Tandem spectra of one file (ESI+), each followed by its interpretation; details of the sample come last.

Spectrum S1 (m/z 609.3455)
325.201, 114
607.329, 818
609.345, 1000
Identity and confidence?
Best ion formula, uncertain: C34H50NaO8+. Retention 446 s.

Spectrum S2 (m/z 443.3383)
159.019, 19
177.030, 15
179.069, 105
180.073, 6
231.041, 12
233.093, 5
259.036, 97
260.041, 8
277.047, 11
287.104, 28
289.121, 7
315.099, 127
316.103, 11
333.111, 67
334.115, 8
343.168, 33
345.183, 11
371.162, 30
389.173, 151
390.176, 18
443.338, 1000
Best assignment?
Best ion formula, uncertain: C23H48NaO6+. This ion alone may not settle the call. Retention 447 s.

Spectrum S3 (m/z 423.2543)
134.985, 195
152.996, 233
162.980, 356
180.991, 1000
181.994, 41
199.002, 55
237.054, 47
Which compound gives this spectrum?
[M+H]+ of C20H39O7P; best candidate, uncertain: dibutyl 2-dibutoxyphosphorylbutanedioate, CCCCOC(=O)CC(C(=O)OCCCC)P(=O)(OCCCC)OCCCC. Class: Organic phosphonic acids and derivatives. (p = 0.64). Retention 447 s.
Possible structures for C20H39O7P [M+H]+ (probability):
  dibutyl 2-dibutoxyphosphorylbutanedioate, CCCCOC(=O)CC(C(=O)OCCCC)P(=O)(OCCCC)OCCCC (64%)
  none of these (36%)
Annotated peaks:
  134.985: C3H4O4P+
  152.996: C3H6O5P+
  162.980: C4H4O5P+
  180.991: C4H6O6P+
  237.054: C8H14O6P+

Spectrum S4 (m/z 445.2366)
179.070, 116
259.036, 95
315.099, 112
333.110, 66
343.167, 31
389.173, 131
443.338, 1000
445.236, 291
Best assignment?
Best ion formula, uncertain: C20H39NaO7P+. A better scan would help confirm this. Some main peaks are unassigned, so the spectrum may be mixed. Retention 448 s.

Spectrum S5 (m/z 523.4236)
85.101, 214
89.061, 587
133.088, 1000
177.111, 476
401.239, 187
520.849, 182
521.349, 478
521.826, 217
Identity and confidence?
Best ion formula, uncertain: C28H59O8+. A better scan would help confirm this. Some main peaks are unassigned, so the spectrum may be mixed. Retention 457 s.

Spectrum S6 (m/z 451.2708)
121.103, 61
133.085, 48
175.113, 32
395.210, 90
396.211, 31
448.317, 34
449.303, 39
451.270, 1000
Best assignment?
[M+H]+ of C25H38O7; best candidate, uncertain: Laserpitin, CC=C(C)C(=O)OC1CC(C)(O)C(=O)C(OC(=O)C(C)=CC)C2(C)CCC(O)(C(C)C)C12. A better scan would help confirm this. (p = 0.64). Retention 457 s.
Possible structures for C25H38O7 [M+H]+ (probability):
  Laserpitin, CC=C(C)C(=O)OC1CC(C)(O)C(=O)C(OC(=O)C(C)=CC)C2(C)CCC(O)(C(C)C)C12 (64%)
  none of these (36%)
Annotated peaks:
  175.113: C12H15O+
  395.210: C21H31O7+ (loss of C4H8)
  451.270: C25H39O7+ precursor

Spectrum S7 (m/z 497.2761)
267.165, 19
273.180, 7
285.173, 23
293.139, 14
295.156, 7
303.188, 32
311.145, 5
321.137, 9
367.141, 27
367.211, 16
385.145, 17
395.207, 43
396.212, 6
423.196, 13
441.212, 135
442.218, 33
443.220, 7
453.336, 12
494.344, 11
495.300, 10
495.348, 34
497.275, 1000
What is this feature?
[M+Na]+ of C28H43O4P; best candidate, uncertain: bis(2,4-ditert-butylphenyl) hydrogen phosphate, CC(C)(C)c1ccc(OP(=O)(O)Oc2ccc(C(C)(C)C)cc2C(C)(C)C)c(C(C)(C)C)c1. Class: Organic phosphoric acids and derivatives. This ion alone may not settle the call. (p = 0.52). Retention 461 s.
Annotated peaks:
  367.141: C20H25NaO3P+
  441.212: C24H35NaO4P+ (loss of C4H8)
  497.275: C28H43NaO4P+ precursor

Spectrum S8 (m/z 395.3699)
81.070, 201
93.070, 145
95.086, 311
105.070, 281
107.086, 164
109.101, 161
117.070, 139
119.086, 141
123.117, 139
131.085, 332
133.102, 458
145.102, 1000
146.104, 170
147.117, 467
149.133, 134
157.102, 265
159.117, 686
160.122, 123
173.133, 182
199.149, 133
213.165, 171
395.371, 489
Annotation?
Likely formula C29H50O2 ([M+H-2H2O]+, ion C29H47+). Class: Steroids and steroid derivatives. (p = 0.90). Retention 465 s.
Annotated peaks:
  81.070: C6H9+
  93.070: C7H9+
  95.086: C7H11+
  105.070: C8H9+
  107.086: C8H11+
  109.101: C8H13+
  117.070: C9H9+
  119.086: C9H11+
  123.117: C9H15+
  131.085: C10H11+
  133.102: C10H13+
  145.102: C11H13+
  147.117: C11H15+
  149.133: C11H17+
  157.102: C12H13+
  159.117: C12H15+
  173.133: C13H17+
  199.149: C15H19+
  213.165: C16H21+
  395.371: C29H47+ precursor

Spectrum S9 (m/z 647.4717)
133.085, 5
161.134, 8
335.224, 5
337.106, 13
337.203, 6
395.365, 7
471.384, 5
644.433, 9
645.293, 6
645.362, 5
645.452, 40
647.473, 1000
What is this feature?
Ranked ion formulas (unconfirmed): C42H63O5+, score 0.14. Retention 465 s.

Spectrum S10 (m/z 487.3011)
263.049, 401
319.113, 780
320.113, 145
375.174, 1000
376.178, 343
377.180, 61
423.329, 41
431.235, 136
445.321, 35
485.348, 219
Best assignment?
[M+H]+ of C29H43O4P; best candidate, uncertain: CC(C)(C)c1cc2c(c(C(C)(C)C)c1)OP(=O)(O)Oc1c(cc(C(C)(C)C)cc1C(C)(C)C)C2. Class: Organic phosphoric acids and derivatives. (p = 0.57). Retention 469 s.
Possible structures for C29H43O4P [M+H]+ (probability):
  CC(C)(C)c1cc2c(c(C(C)(C)C)c1)OP(=O)(O)Oc1c(cc(C(C)(C)C)cc1C(C)(C)C)C2 (57%)
  none of these (43%)
Annotated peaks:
  319.113: C17H20O4P+
  375.174: C21H28O4P+
  431.235: C25H36O4P+ (loss of C4H8)

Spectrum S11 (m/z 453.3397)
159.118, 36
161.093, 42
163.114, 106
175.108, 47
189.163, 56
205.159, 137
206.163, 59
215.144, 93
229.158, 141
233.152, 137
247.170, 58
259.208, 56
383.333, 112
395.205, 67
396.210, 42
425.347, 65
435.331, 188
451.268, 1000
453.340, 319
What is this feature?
The ion is C30H45O3+. Retention 470 s.

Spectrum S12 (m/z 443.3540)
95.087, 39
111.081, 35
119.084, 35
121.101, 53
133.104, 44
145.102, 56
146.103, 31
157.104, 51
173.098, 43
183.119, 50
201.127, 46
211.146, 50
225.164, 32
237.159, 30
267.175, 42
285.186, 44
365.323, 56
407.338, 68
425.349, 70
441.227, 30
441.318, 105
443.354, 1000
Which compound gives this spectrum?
The ion is C29H47O3+. Retention 471 s.

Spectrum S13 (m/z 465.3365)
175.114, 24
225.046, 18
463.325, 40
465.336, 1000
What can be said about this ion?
The ion is C29H46NaO3+. This ion alone may not settle the call. Retention 472 s.

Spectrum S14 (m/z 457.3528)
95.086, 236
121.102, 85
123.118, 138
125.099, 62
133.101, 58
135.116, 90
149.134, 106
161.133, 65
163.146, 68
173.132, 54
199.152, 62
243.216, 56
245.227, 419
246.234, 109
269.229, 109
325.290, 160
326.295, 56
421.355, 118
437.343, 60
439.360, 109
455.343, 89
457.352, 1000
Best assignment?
Losses from the precursor: HF to 437.343. Small ions: 149.134 C11H17+, 123.118 C9H15+. Retention 473 s.

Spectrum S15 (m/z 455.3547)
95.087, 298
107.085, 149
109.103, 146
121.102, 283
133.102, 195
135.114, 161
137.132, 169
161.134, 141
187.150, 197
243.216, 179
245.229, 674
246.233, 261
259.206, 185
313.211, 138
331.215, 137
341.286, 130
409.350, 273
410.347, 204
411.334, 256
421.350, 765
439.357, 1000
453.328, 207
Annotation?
Best ion formula, uncertain: C30H47O3+. Retention 475 s.

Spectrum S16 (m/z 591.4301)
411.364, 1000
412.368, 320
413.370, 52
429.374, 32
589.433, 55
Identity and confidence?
Best ion formula, uncertain: C35H59O7+. A better scan would help confirm this. (p = 0.67). Retention 476 s.
Possible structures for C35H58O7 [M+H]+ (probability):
  CCC(CCC(C)C1CCC2C3C(=O)C=C4CC(OC5OC(CO)C(O)C(O)C5O)CCC4(C)C3CCC12C)C(C)C (28%)
  none of these (72%)
Annotated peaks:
  411.364: C29H47O+

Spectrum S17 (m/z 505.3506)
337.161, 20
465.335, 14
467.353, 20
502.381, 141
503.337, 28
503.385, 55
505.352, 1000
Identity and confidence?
Best ion formula, uncertain: C28H50NaO6+. This ion alone may not settle the call. Retention 478 s.

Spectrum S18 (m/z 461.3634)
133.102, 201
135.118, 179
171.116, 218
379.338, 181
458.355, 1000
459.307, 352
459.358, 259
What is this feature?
Best ion formula, uncertain: C29H49O4+. A better scan would help confirm this. Retention 479 s.

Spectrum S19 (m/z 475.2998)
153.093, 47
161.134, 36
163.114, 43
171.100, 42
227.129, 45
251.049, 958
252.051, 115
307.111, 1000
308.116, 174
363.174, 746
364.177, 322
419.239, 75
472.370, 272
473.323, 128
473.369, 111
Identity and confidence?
Likely formula C28H43O4P ([M+H]+, ion C28H44O4P+). Class: Organic phosphoric acids and derivatives. (p = 0.88). Retention 481 s.
Possible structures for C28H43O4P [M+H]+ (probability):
  bis(2,4-ditert-butylphenyl) hydrogen phosphate, CC(C)(C)c1ccc(OP(=O)(O)Oc2ccc(C(C)(C)C)cc2C(C)(C)C)c(C(C)(C)C)c1 (30%)
  bis(2,6-ditert-butylphenyl) hydrogen phosphate, CC(C)(C)c1cccc(C(C)(C)C)c1OP(=O)(O)Oc1c(C(C)(C)C)cccc1C(C)(C)C (7%)
  CC(C)(C)CC(C)(C)c1ccc(OP(=O)(O)Oc2ccc(C(C)(C)CC(C)(C)C)cc2)cc1 (4%)
  bis(3,5-ditert-butylphenyl) hydrogen phosphate, CC(C)(C)c1cc(OP(=O)(O)Oc2cc(C(C)(C)C)cc(C(C)(C)C)c2)cc(C(C)(C)C)c1 (3%)
  none of these (56%)
Annotated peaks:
  307.111: C16H20O4P+
  363.174: C20H28O4P+
  419.239: C24H36O4P+ (loss of C4H8)

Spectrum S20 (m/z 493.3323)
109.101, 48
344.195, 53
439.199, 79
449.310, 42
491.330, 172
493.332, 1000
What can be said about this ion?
Best ion formula, uncertain: C30H46NaO4+. This ion alone may not settle the call. Retention 482 s.

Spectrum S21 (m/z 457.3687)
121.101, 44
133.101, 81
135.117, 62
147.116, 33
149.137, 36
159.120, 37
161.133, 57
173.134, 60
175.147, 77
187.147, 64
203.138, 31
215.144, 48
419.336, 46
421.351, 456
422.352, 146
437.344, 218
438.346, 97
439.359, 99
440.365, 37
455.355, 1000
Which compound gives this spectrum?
Best ion formula, uncertain: C30H49O3+. A better scan would help confirm this. Retention 483 s.

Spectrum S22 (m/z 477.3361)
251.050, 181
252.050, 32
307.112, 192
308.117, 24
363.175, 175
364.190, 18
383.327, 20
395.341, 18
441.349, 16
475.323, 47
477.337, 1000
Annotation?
The ion is C30H46NaO3+. This ion alone may not settle the call. Retention 483 s.

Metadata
Sample origin: Homo sapiens
Mass spectrometer: maXis
Method: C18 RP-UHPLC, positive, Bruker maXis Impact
Material: rectal swab
Clinical group: pregnant
Treatment: before probiotic supplement
Data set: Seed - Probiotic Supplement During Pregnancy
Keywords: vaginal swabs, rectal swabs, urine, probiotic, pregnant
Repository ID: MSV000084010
